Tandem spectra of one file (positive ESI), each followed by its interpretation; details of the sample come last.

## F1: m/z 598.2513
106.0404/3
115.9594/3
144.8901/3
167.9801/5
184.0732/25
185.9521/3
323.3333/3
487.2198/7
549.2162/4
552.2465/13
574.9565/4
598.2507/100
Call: Precursor loses CH2O2 to 552.2465. Formula: undetermined. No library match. It comes off at 266 s. CE 23.

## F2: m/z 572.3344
89.0599/3
133.0859/2
184.0735/100 <C5H15NO4P+>
202.0780/7
555.4084/2
572.3355/15 <C29H51NO8P+ precursor>
Call: Ion formula probably C29H51NO8P+. A better scan would help confirm this. (p = 0.71). It comes off at 265 s. CE 23.

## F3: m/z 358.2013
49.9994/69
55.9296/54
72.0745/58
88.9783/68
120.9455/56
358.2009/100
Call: Ion formula probably C21H28NO4+. A better scan would help confirm this. It comes off at 264 s. CE 23.

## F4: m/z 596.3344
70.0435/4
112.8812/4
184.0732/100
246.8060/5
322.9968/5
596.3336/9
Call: Tentative formulas, best first: C31H51NO8P+ (score 0.34, explains 66%). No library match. It comes off at 258 s. CE 23.

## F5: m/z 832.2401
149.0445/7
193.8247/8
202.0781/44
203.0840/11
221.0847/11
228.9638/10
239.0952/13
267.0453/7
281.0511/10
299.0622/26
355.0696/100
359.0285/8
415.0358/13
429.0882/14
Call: Likely siloxane background ion. (p = 0.95). It comes off at 266 s. CE 23.

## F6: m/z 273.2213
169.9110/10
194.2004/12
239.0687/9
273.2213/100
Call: Ion formula probably C19H29O+. A better scan would help confirm this. It comes off at 252 s. CE 23.

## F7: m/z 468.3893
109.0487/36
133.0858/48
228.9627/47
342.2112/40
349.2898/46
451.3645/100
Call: The ion is C24H54NO7+. A better scan would help confirm this. It comes off at 267 s. CE 23.

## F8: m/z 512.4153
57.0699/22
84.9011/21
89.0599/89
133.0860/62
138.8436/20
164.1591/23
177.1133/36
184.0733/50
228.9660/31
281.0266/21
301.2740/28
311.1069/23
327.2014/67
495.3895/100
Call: Precursor loses NH3 to 495.3895. Formula: undetermined. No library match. It comes off at 264 s. CE 23.

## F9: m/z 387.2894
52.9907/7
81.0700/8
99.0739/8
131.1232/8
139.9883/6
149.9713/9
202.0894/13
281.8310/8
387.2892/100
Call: Ion formula probably C25H39O3+. A better scan would help confirm this. It comes off at 261 s. CE 23.

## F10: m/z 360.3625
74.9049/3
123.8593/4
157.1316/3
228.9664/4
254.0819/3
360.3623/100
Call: Ion formula probably C25H46N+. It comes off at 263 s. CE 23.

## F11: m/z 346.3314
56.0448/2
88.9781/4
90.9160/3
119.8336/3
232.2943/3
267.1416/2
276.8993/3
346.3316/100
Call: Ion formula probably C20H44NO3+. It comes off at 266 s. CE 23.

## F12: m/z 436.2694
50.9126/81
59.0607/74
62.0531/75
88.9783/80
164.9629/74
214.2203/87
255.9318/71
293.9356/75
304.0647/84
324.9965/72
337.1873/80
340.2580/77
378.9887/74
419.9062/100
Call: Ion formula probably C24H38NO6+. A better scan would help confirm this. Some main peaks are unassigned, so the spectrum may be mixed. It comes off at 252 s. CE 23.

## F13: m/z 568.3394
64.8869/6
72.0484/5
102.8558/5
103.0426/5
184.0733/100 <C5H15NO4P+>
401.4503/5
509.2532/5
568.3395/17 <C30H51NO7P+ precursor>
Call: A weak lead: LPC 22:6, C30H50NO7P, [M+H]+. (p = 0.57). It comes off at 252 s. CE 23.

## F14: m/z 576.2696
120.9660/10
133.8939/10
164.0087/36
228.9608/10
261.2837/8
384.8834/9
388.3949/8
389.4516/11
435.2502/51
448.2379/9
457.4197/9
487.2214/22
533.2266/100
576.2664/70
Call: Precursor loses C2H8NO4P to 435.2502. Formula: undetermined. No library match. It comes off at 258 s. CE 23.

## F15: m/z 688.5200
89.0599/97 <C4H9O2+>
133.0860/100 <C6H13O3+>
177.1123/52 <C8H17O4+>
227.9625/25
365.8864/24
431.0865/55
432.0867/26
433.0866/37
478.7383/26
503.3077/31
671.4933/58 <C34H71O12+ loss of NH3>
688.5174/37 <C34H74NO12+ precursor>
Call: Ion C34H74NO12+, likely [M+NH4]+ of C34H70O12; structure open. (p = 0.74). It comes off at 256 s. CE 23.
Candidates for C34H70O12 [M+NH4]+, with the chance of each: CCCCCCCCCCCCOCCOCCOCCOCCOCCOCCOCCOCCOCCOCCOCCO, p=0.26; not listed, p=0.74

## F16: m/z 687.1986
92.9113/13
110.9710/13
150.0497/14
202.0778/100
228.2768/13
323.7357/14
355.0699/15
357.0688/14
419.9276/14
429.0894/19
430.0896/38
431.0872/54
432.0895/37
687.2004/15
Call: Formula: undetermined. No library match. It comes off at 264 s. CE 23.

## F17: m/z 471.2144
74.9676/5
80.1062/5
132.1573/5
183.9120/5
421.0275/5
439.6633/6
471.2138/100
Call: Ion formula probably C23H36O8P+. Possibly formed in the source. It comes off at 262 s. CE 23.

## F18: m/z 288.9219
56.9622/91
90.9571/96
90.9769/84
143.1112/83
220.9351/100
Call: Likely inorganic or metal-containing ion. (p = 0.65). It comes off at 263 s. CE 23.

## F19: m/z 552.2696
65.9649/5
106.0876/5
164.0084/61 <C2H8NNaO4P+>
228.9675/6
235.0888/5
365.1657/6
411.2500/50 <C24H36NaO4+ loss of C2H8NO4P>
463.2229/13
506.2672/6
509.2273/100 <C24H39NaO8P+ loss of C2H5N>
552.2698/70 <C26H44NNaO8P+ precursor>
Call: Ion formula probably C26H44NNaO8P+. It comes off at 256 s. CE 23.

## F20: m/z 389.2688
57.0335/22 <C3H5O+>
66.0951/8
95.0857/10 <C7H11+>
102.9981/7
103.0390/100 <C4H7O3+>
112.1376/8
131.0857/11 <C10H11+>
141.9397/8
157.0496/18 <C7H9O4+>
202.0894/13
203.1794/12 <C15H23+ loss of C9H14O4>
265.2070/8
297.0406/8
389.2685/27 <C24H37O4+ precursor>
Call: Ion formula probably C24H37O4+. A better scan would help confirm this. (p = 0.70). It comes off at 262 s. CE 23.

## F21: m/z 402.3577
79.0493/3
121.0266/3
125.0268/3
173.7912/3
222.7837/3
283.2631/43 <C18H35O2+ loss of C5H13NO2>
318.2029/3
402.3576/100 <C23H48NO4+ precursor>
Call: Ion formula probably C23H48NO4+. A better scan would help confirm this. (p = 0.72). It comes off at 256 s. CE 23.

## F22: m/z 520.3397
107.8474/8
184.0733/100 <C5H15NO4P+>
202.0774/45
520.3383/14 <C26H51NO7P+ precursor>
Call: Probably LPC 18:2, C26H50NO7P, as [M+H]+. (p = 0.71). It comes off at 251 s. CE 23.

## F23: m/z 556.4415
89.0596/100 <C4H9O2+>
89.1000/18
97.1016/19 <C7H13+>
133.0859/89 <C6H13O3+>
177.1129/61 <C8H17O4+>
221.1378/18 <C10H21O5+>
228.9660/18
234.1550/19
257.2479/43 <C16H33O2+>
301.2743/20 <C18H37O3+>
327.2056/20
371.2274/59 <C16H35O9+ loss of C12H27N>
539.4153/99 <C28H59O9+ loss of NH3>
556.4411/34 <C28H62NO9+ precursor>
Call: [M+NH4]+ of C28H58O9; a weak lead is Octaethylene glycol monododecyl ether, CCCCCCCCCCCCOCCOCCOCCOCCOCCOCCOCCOCCO or something close to it. (p = 0.54). It comes off at 262 s. CE 23.
Candidates for C28H58O9 [M+NH4]+, with the chance of each: Octaethylene glycol monododecyl ether, CCCCCCCCCCCCOCCOCCOCCOCCOCCOCCOCCOCCO, p=0.54; not listed, p=0.46

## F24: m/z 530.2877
81.0931/16
103.0393/48 <C4H7O3+>
121.9252/13
202.0777/92
219.0137/13
228.9709/20
269.2275/14
315.8536/14
338.6648/15
389.2692/100 <C24H37O4+ loss of C2H8NO4P>
447.9130/13
471.2467/20
Call: Ion C26H45NO8P+, likely [M+H]+ of C26H44NO8P; structure open. (p = 0.88). It comes off at 265 s. CE 23.

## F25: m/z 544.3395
184.0733/100 <C5H15NO4P+>
202.0894/3
526.3300/5 <C28H49NO6P+ loss of H2O>
544.3386/15 <C28H51NO7P+ precursor>
Call: A weak lead: LPC 20:4, C28H50NO7P, [M+H]+. (p = 0.52). It comes off at 254 s. CE 23.

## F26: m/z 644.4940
71.0855/22 <C5H11+>
76.9087/13
85.1012/14 <C6H13+>
89.0597/77 <C4H9O2+>
111.1167/14 <C8H15+>
133.0859/100 <C6H13O3+>
177.1124/39 <C8H17O4+>
221.1383/14 <C10H21O5+>
257.2480/18 <C16H33O2+>
316.9278/14
459.2805/14 <C20H43O11+ loss of C12H27N>
589.6380/14
627.4711/33
644.4957/38 <C32H70NO11+ precursor>
Call: [M+NH4]+ of C32H66O11; a weak lead is CCCCCCCCCCCCOCCOCCOCCOCCOCCOCCOCCOCCOCCOCCO or something close to it. A better scan would help confirm this. (p = 0.60). It comes off at 258 s. CE 23.
Candidates for C32H66O11 [M+NH4]+, with the chance of each: CCCCCCCCCCCCOCCOCCOCCOCCOCCOCCOCCOCCOCCOCCO, p=0.60; not listed, p=0.40

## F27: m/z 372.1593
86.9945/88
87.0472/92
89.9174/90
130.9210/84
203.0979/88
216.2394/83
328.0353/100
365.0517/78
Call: Ion formula probably C24H22NO3+. A better scan would help confirm this. Some main peaks are unassigned, so the spectrum may be mixed. It comes off at 259 s. CE 23.

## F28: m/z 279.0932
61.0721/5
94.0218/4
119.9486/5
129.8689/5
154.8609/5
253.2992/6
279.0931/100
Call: Ion formula probably C18H16OP+. A better scan would help confirm this. The spectrum may be mixed. It comes off at 253 s. CE 23.

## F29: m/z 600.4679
89.0598/97 <C4H9O2+>
133.0859/100 <C6H13O3+>
177.1128/46 <C8H17O4+>
239.0775/17
257.2470/37 <C16H33O2+>
301.2732/28 <C18H37O3+>
415.2542/18 <C18H39O10+ loss of C12H27N>
424.7025/17
452.8831/18
539.1418/22
560.5916/17
572.3674/17
583.4407/52 <C30H63O10+ loss of NH3>
600.4684/27 <C30H66NO10+ precursor>
Call: Likely Polidocanol, CCCCCCCCCCCCOCCOCCOCCOCCOCCOCCOCCOCCOCCO or a close isomer (C30H62O10, [M+NH4]+). (p = 0.77). It comes off at 260 s. CE 23.
Candidates for C30H62O10 [M+NH4]+, with the chance of each: Polidocanol, CCCCCCCCCCCCOCCOCCOCCOCCOCCOCCOCCOCCOCCO, p=0.77; not listed, p=0.23

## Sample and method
Source: Homo sapiens
Acquired on: Thermo Orbitrap Exploris 240
Sample: material: cultured fibroblast cells; time: 24 hours post infection; treatment: mock infection; strain: HFF-hTERT fibroblasts; infection status: Uninfected; chromatography: Reversed phase; Phenomenex Kinetex C18 (100 x 2.1mm,2.6um)
Dataset: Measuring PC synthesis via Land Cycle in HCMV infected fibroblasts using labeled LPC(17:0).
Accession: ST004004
